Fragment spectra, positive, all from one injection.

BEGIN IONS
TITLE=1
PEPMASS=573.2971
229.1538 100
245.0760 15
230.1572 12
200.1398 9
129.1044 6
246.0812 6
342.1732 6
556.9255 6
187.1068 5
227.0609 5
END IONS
Tentative composition C25H42N5O10+. What was isolated is the M+1 isotope of that ion. tR 3.3 min.

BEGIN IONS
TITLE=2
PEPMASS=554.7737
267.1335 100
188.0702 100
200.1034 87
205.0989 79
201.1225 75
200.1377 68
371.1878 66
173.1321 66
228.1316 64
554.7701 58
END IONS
By mass alone: 173.1321 C13H17+. tR 3.3 min.

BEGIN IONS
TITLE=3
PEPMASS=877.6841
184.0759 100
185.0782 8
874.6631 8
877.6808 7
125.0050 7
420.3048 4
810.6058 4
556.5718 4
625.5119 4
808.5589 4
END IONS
Probably PC O-44:6, C52H94NO7P, as [M+H]+. What was isolated is the M+1 isotope of that ion. tR 10.1 min.

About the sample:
Sample origin: Homo sapiens
MS platform: maXis
Preparation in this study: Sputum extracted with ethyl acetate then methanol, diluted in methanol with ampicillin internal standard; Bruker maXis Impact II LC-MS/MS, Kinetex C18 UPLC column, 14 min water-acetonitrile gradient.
Extract: ethyl acetate and methanol
Method: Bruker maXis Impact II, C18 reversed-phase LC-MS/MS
Material: sputum
Clinical group: cystic fibrosis
Study: Longitudinal CF Sputum Samples
